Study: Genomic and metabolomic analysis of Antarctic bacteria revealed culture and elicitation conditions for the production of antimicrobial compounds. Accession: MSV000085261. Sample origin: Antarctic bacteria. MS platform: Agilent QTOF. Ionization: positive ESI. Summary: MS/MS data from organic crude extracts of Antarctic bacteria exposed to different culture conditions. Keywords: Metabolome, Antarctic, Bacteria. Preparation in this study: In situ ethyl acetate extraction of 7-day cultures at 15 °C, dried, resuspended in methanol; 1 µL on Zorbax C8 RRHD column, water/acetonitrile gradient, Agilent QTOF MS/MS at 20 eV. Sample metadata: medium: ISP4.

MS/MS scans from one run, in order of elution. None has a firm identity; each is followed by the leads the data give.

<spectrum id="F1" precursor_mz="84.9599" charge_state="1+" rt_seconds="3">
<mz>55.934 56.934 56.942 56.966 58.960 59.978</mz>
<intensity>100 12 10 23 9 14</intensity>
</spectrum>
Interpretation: Likely inorganic or metal-containing ion.

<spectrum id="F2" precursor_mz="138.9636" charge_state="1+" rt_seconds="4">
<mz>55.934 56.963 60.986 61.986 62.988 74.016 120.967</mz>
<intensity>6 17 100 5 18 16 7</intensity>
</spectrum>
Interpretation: Likely inorganic or metal-containing ion.

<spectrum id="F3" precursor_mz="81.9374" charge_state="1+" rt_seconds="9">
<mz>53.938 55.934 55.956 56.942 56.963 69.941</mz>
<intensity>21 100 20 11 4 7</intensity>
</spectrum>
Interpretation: Likely inorganic or metal-containing ion.

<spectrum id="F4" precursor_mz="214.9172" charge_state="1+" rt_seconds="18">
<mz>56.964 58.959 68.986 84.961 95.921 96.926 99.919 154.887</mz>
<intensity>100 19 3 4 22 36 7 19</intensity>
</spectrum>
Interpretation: Likely inorganic or metal-containing ion.

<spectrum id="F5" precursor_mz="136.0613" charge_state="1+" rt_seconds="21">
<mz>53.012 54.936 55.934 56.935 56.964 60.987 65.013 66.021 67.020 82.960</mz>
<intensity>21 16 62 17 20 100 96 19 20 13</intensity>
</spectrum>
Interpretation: The ion is C5H6N5+. Much of the strong signal is not assigned to this ion.

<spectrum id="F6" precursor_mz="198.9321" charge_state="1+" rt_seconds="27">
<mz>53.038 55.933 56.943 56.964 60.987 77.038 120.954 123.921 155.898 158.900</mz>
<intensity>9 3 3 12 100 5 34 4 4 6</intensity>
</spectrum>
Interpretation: Likely inorganic or metal-containing ion.

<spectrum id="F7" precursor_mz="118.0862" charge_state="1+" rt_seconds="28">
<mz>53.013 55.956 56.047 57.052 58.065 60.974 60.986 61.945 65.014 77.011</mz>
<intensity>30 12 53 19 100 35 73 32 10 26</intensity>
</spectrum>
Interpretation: The ion is C5H12NO2+. Much of the strong signal is not assigned to this ion.

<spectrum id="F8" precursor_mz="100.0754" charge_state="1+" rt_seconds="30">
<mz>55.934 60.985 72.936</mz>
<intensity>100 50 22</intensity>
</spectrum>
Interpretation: Best ion formula, uncertain: C5H10NO+. Much of the strong signal is not assigned to this ion.
